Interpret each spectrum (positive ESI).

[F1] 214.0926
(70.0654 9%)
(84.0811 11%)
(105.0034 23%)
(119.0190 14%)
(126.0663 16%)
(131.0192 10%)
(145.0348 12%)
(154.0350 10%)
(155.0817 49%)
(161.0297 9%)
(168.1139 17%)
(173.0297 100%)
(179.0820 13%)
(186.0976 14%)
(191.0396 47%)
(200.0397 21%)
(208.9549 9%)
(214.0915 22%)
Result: Mass differences fit CO to 186.0976. Small ions: 126.0663 C5H8N3O+. Formula: undetermined. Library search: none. Observed at 0.4 min.

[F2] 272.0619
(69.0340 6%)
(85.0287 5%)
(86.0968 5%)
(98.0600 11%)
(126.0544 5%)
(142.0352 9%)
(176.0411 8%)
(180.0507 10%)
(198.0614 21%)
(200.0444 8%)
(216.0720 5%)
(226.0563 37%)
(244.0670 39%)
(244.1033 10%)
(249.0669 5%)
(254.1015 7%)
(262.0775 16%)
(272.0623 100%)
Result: Mass differences fit CO to 244.0670, CH2O2 to 226.0563, C2H2O3 to 198.0614. Small ions: 69.0340 C4H5O+. Ranked ion formulas (unconfirmed): C8H18NO5S2+ (score 0.10, explains 49%). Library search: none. Observed at 0.4 min.

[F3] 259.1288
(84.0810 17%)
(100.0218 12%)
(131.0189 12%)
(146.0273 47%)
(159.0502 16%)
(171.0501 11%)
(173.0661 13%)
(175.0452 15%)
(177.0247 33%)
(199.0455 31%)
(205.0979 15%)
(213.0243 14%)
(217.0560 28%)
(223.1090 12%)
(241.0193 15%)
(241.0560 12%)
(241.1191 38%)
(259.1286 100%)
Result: Mass differences fit H2O to 241.1191, 3 H2O to 205.0979. Small ions: 84.0810 C5H10N+. Formula: undetermined. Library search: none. Observed at 0.4 min.

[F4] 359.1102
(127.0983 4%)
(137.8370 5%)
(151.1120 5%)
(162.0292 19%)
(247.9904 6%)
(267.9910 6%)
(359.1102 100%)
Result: Small ions: 151.1120 C10H15O+, 127.0983 C5H11N4+. Formula: undetermined. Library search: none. Observed at 2.2 min.

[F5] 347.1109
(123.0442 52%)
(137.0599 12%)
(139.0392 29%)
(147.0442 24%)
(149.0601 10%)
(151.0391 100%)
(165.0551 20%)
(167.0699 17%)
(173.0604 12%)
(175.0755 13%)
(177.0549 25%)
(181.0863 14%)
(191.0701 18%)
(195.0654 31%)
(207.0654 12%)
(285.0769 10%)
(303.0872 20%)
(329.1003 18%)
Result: C18H19O7+; most likely C18H18O7 as [M+H]+. No structure assigned. Confidence 0.74. Observed at 2.5 min.
Fragment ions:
  303.0872: C16H15O6+ (loss of C2H4O)
  285.0769: C16H13O5+ (loss of C2H6O2)
  207.0654: C11H11O4+
  195.0654: C10H11O4+
  191.0701: C11H11O3+
  181.0863: C10H13O3+
  177.0549: C10H9O3+
  175.0755: C11H11O2+
  173.0604: C11H9O2+
  167.0699: C9H11O3+
  165.0551: C9H9O3+
  151.0391: C8H7O3+
  149.0601: C9H9O2+
  147.0442: C9H7O2+
  139.0392: C7H7O3+
  137.0599: C8H9O2+
  123.0442: C7H7O2+

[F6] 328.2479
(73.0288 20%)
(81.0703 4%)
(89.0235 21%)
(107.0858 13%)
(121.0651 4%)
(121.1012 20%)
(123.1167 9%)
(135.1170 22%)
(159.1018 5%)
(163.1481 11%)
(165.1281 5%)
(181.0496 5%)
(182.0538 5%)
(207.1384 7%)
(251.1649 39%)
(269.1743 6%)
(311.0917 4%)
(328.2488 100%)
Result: Best ion formula, uncertain: C18H34NO4+. Confidence 0.87. Observed at 2.6 min.
Fragment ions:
  328.2488: C18H34NO4+ precursor
  269.1743: C15H25O4+ (loss of C3H9N)
  251.1649: C15H23O3+ (loss of C3H11NO)
  165.1281: C11H17O+
  163.1481: C12H19+
  159.1018: C8H15O3+
  135.1170: C10H15+
  123.1167: C9H15+
  121.1012: C9H13+
  121.0651: C8H9O+
  107.0858: C8H11+
  89.0235: C3H5O3+
  81.0703: C6H9+
  73.0288: C3H5O2+

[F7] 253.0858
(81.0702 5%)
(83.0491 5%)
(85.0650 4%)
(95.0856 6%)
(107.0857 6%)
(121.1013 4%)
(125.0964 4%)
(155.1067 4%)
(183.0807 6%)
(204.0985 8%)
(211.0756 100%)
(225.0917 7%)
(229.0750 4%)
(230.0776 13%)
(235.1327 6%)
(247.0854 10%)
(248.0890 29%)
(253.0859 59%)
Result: Best ion formula, uncertain: C16H13O3+. Confidence 0.82. Observed at 3.5 min.
Fragment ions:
  253.0859: C16H13O3+ precursor
  225.0917: C15H13O2+ (loss of CO)
  211.0756: C14H11O2+ (loss of C2H2O)
  183.0807: C13H11O+ (loss of C3H2O2)
  83.0491: C5H7O+

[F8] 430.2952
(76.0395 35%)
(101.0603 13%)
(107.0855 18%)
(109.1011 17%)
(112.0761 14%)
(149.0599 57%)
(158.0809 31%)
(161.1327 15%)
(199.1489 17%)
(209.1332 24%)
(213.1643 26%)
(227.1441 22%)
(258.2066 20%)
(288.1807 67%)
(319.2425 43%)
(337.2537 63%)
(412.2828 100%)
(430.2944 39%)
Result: Composition C26H40NO4+; not identified further. Confidence 1.00. Observed at 3.9 min.
Fragment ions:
  430.2944: C26H40NO4+ precursor
  337.2537: C24H33O+ (loss of C2H7NO3)
  319.2425: C24H31+
  258.2066: C14H28NO3+
  227.1441: C16H19O+
  213.1643: C16H21+
  209.1332: C16H17+
  199.1489: C15H19+
  161.1327: C12H17+
  158.0809: C7H12NO3+
  149.0599: C9H9O2+
  112.0761: C6H10NO+
  109.1011: C8H13+
  107.0855: C8H11+
  101.0603: C5H9O2+
  76.0395: C2H6NO2+

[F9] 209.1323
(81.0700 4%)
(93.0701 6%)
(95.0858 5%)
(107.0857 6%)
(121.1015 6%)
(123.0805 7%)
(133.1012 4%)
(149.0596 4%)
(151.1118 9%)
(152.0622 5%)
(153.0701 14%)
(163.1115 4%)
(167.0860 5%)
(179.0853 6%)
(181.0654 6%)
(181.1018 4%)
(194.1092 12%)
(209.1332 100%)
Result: Best ion formula, uncertain: C16H17+. Confidence 0.70. Observed at 4.0 min.
Fragment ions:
  209.1332: C16H17+ precursor
  194.1092: C15H14+•
  181.1018: C14H13+ (loss of C2H4)
  179.0853: C14H11+ (loss of C2H6)
  167.0860: C13H11+ (loss of C3H6)
  153.0701: C12H9+ (loss of C4H8)
  152.0622: C12H8+•
  133.1012: C10H13+ (loss of C6H4)
  121.1015: C9H13+ (loss of C7H4)
  107.0857: C8H11+
  95.0858: C7H11+
  93.0701: C7H9+
  81.0700: C6H9+

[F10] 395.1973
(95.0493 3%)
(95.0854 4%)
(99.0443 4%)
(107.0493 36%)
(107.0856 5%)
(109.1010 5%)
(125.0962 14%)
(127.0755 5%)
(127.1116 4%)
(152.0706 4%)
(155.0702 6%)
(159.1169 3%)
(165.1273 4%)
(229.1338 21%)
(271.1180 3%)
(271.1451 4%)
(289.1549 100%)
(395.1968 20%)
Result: C23H27N2O4+; most likely C23H26N2O4 as [M+H]+. No structure assigned. Confidence 0.90. Observed at 4.1 min.
Fragment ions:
  395.1968: C23H27N2O4+ precursor
  289.1549: C16H21N2O3+
  229.1338: C14H17N2O+
  155.0702: C8H11O3+
  127.0755: C7H11O2+
  125.0962: C8H13O+
  109.1010: C8H13+
  107.0856: C8H11+
  107.0493: C7H7O+
  99.0443: C5H7O2+
  95.0854: C7H11+

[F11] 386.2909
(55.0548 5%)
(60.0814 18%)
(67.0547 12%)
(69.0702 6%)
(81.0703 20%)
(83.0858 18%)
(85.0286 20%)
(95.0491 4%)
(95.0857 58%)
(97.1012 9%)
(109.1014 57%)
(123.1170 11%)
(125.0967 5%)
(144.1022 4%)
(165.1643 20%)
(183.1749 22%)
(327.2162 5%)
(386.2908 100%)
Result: C21H40NO5+; most likely C21H39NO5 as [M+H]+. No structure assigned. Confidence 0.82. Observed at 4.4 min.
Fragment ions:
  386.2908: C21H40NO5+ precursor
  327.2162: C18H31O5+ (loss of C3H9N)
  183.1749: C12H23O+
  165.1643: C12H21+
  144.1022: C7H14NO2+
  125.0967: C8H13O+
  123.1170: C9H15+
  109.1014: C8H13+
  97.1012: C7H13+
  95.0857: C7H11+
  95.0491: C6H7O+
  85.0286: C4H5O2+
  83.0858: C6H11+
  81.0703: C6H9+
  69.0702: C5H9+
  67.0547: C5H7+
  60.0814: C3H10N+
  55.0548: C4H7+

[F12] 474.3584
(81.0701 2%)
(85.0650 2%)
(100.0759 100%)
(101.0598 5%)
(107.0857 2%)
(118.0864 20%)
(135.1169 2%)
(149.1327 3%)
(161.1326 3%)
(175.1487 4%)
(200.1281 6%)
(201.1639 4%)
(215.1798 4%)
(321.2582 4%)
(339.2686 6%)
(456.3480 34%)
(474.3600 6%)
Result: Tentatively Val-UDCA, CC(C)C(NC(=O)CCC(C)C1CCC2C3C(O)CC4CC(O)CCC4(C)C3CCC12C)C(=O)O or a related isomer (C29H49NO5, [M+H-H2O]+). Confidence 0.68. Observed at 4.5 min.
Fragment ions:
  474.3600: C29H48NO4+ precursor
  456.3480: C29H46NO3+ (loss of H2O)
  339.2686: C24H35O+
  215.1798: C16H23+
  201.1639: C15H21+
  200.1281: C10H18NO3+
  118.0864: C5H12NO2+
  101.0598: C5H9O2+
  100.0759: C5H10NO+

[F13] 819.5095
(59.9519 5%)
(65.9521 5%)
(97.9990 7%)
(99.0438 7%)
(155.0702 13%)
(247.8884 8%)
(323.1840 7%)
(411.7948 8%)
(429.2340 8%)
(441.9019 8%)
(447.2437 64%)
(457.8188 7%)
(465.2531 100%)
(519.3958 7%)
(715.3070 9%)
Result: Small ions: 155.0702 C8H11O3+, 99.0438 C5H7O2+. Formula: undetermined. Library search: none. Observed at 4.5 min.

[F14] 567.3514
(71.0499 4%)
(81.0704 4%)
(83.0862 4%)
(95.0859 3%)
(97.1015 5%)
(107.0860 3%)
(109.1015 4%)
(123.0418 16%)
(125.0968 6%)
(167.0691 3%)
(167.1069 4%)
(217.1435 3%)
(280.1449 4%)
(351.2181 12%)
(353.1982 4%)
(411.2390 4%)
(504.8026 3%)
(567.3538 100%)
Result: Small ions: 125.0968 C8H13O+, 109.1015 C8H13+, 107.0860 C8H11+, 97.1015 C7H13+, 95.0859 C7H11+, 83.0862 C6H11+, 81.0704 C6H9+. Formula: undetermined. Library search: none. Observed at 4.6 min.

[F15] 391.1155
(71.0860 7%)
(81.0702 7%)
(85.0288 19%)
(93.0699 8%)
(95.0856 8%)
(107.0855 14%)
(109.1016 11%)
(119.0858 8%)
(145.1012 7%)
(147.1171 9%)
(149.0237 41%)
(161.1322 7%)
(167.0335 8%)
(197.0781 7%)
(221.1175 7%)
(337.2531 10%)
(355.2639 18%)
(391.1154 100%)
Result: Best ion formula, uncertain: C21H20NaO6+. Confidence 0.55. Observed at 4.6 min.
Fragment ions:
  391.1154: C21H20NaO6+ precursor
  221.1175: C13H17O3+
  167.0335: C8H7O4+
  149.0237: C8H5O3+
  147.1171: C11H15+
  145.1012: C11H13+
  119.0858: C9H11+
  109.1016: C8H13+
  107.0855: C8H11+
  95.0856: C7H11+
  93.0699: C7H9+
  85.0288: C4H5O2+
  81.0702: C6H9+
  71.0860: C5H11+

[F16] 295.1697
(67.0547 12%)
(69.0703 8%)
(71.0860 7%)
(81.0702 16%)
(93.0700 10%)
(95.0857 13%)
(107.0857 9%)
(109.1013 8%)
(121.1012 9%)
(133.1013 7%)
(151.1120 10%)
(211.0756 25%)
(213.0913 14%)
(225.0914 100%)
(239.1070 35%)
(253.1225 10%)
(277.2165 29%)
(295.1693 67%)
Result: Best ion formula, uncertain: C20H23O2+. Confidence 0.89. Observed at 4.6 min.
Fragment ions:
  295.1693: C20H23O2+ precursor
  253.1225: C17H17O2+ (loss of C3H6)
  239.1070: C16H15O2+ (loss of C4H8)
  225.0914: C15H13O2+ (loss of C5H10)
  213.0913: C14H13O2+ (loss of C6H10)
  211.0756: C14H11O2+ (loss of C6H12)
  151.1120: C10H15O+
  133.1013: C10H13+
  121.1012: C9H13+
  109.1013: C8H13+
  107.0857: C8H11+
  95.0857: C7H11+
  93.0700: C7H9+
  81.0702: C6H9+
  71.0860: C5H11+
  69.0703: C5H9+
  67.0547: C5H7+

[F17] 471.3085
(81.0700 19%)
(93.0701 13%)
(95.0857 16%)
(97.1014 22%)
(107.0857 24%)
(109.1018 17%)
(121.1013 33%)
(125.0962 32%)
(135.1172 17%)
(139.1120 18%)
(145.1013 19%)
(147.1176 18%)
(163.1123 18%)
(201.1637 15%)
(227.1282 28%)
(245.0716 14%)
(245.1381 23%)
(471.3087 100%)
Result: C27H44NaO5+; most likely C27H44O5 as [M+Na]+. No structure assigned. Another ion of the same compound would help confirm this. Confidence 0.77. Observed at 4.7 min.
Fragment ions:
  471.3087: C27H44NaO5+ precursor
  245.1381: C12H21O5+
  227.1282: C12H19O4+
  201.1637: C15H21+
  163.1123: C11H15O+
  147.1176: C11H15+
  145.1013: C11H13+
  139.1120: C9H15O+
  135.1172: C10H15+
  125.0962: C8H13O+
  121.1013: C9H13+
  109.1018: C8H13+
  107.0857: C8H11+
  97.1014: C7H13+
  95.0857: C7H11+
  93.0701: C7H9+
  81.0700: C6H9+

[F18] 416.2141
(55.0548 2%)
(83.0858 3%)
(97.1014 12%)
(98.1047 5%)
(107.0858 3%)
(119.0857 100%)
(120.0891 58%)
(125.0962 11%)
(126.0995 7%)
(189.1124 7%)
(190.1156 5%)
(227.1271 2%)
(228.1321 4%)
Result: Small ions: 125.0962 C8H13O+, 119.0857 C9H11+, 97.1014 C7H13+. Formula: undetermined. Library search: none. Observed at 4.7 min.

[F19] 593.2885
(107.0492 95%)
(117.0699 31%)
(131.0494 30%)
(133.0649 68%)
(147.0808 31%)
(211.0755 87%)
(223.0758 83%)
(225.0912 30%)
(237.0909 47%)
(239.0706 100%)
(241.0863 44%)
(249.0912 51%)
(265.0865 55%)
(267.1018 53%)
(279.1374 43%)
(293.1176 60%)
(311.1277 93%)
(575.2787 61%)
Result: Best ion formula, uncertain: C38H41O6+. Confidence 0.56. Observed at 4.8 min.
Fragment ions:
  575.2787: C38H39O5+ (loss of H2O)
  311.1277: C19H19O4+
  293.1176: C19H17O3+
  279.1374: C19H19O2+
  267.1018: C17H15O3+
  265.0865: C17H13O3+
  249.0912: C17H13O2+
  241.0863: C15H13O3+
  239.0706: C15H11O3+
  237.0909: C16H13O2+
  225.0912: C15H13O2+
  223.0758: C15H11O2+
  211.0755: C14H11O2+
  147.0808: C10H11O+
  133.0649: C9H9O+
  131.0494: C9H7O+
  117.0699: C9H9+
  107.0492: C7H7O+

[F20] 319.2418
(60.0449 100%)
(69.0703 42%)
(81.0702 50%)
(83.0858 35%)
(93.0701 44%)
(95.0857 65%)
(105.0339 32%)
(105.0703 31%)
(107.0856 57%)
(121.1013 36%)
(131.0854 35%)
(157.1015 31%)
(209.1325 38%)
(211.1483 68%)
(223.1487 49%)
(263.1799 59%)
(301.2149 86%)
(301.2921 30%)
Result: Mass differences fit C4H8 to 263.1799. Small ions: 157.1015 C12H13+, 131.0854 C10H11+, 121.1013 C9H13+, 107.0856 C8H11+, 105.0703 C8H9+, 95.0857 C7H11+, 93.0701 C7H9+, 83.0858 C6H11+, 81.0702 C6H9+, 69.0703 C5H9+, 60.0449 C2H6NO+. Formula: undetermined. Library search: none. Observed at 4.9 min.

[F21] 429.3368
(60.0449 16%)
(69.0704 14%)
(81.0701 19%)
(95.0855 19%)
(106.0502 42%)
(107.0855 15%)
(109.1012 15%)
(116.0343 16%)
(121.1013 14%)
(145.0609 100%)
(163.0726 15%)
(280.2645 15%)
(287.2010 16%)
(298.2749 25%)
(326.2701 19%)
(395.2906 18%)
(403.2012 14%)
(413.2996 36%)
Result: Best ion formula, uncertain: C28H45O3+. Some main peaks are unassigned, so the spectrum may be mixed. Observed at 5.3 min.

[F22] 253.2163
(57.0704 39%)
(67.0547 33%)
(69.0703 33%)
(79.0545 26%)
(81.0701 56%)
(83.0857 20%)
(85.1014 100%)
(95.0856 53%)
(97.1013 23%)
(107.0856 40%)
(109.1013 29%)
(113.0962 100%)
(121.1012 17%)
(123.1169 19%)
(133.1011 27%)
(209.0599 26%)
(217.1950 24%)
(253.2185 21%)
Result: [M+H-H2O]+ of C16H30O3; best candidate, uncertain: 10-keto palmitic acid, CCCCCCC(=O)CCCCCCCCC(=O)O. Confidence 0.58. Observed at 5.3 min.
Fragment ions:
  253.2185: C16H29O2+ precursor
  217.1950: C16H25+ (loss of 2 H2O)
  133.1011: C10H13+
  123.1169: C9H15+
  121.1012: C9H13+
  113.0962: C7H13O+
  109.1013: C8H13+
  107.0856: C8H11+
  97.1013: C7H13+
  95.0856: C7H11+
  85.1014: C6H13+
  83.0857: C6H11+
  81.0701: C6H9+
  79.0545: C6H7+
  69.0703: C5H9+
  67.0547: C5H7+
  57.0704: C4H9+
Structure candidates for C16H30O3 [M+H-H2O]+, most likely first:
  10-keto palmitic acid, CCCCCCC(=O)CCCCCCCCC(=O)O, p=0.58
  not listed, p=0.42

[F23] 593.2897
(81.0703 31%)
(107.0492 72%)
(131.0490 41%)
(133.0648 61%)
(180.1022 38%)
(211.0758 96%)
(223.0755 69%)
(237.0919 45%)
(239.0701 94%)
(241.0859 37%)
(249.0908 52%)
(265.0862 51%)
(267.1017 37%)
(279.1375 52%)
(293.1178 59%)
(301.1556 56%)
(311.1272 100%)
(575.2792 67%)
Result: Best ion formula, uncertain: C38H41O6+. Confidence 0.56. Observed at 5.4 min.
Fragment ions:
  575.2792: C38H39O5+ (loss of H2O)
  311.1272: C19H19O4+
  293.1178: C19H17O3+
  279.1375: C19H19O2+
  267.1017: C17H15O3+
  265.0862: C17H13O3+
  249.0908: C17H13O2+
  241.0859: C15H13O3+
  239.0701: C15H11O3+
  237.0919: C16H13O2+
  223.0755: C15H11O2+
  211.0758: C14H11O2+
  133.0648: C9H9O+
  131.0490: C9H7O+
  107.0492: C7H7O+
  81.0703: C6H9+

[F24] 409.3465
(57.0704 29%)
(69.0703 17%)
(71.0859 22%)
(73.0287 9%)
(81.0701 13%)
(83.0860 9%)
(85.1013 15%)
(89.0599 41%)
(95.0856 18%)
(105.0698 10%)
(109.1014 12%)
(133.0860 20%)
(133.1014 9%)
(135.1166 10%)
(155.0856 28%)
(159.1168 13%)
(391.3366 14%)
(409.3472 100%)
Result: Composition C29H45O+; not identified further. This scan alone may not settle the call. Confidence 0.92. Observed at 5.8 min.
Fragment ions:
  409.3472: C29H45O+ precursor
  391.3366: C29H43+ (loss of H2O)
  159.1168: C12H15+
  155.0856: C12H11+
  135.1166: C10H15+
  133.1014: C10H13+
  109.1014: C8H13+
  105.0698: C8H9+
  95.0856: C7H11+
  85.1013: C6H13+
  83.0860: C6H11+
  81.0701: C6H9+
  71.0859: C5H11+
  69.0703: C5H9+
  57.0704: C4H9+

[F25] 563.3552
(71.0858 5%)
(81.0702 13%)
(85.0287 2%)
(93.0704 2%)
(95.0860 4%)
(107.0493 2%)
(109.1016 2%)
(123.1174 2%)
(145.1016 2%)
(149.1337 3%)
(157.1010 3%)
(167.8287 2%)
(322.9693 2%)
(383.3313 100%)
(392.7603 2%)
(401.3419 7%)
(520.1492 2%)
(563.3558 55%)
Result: Small ions: 81.0702 C6H9+. Ranked ion formulas (unconfirmed): C30H52NaO8+ (score 0.40, explains 78%). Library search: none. Observed at 6.0 min.

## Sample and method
Sample origin: Homo sapiens
Acquired on: Q Exactive
This injection: time: day 33; treatment: bacteriophage therapy with antibiotics; clinical group: Staphylococcus aureus device infection; material: feces swab; method: C18 reverse phase, positive ESI, Q Exactive; extract: ethanol-water (9:1)
Dataset: Bacteriophage
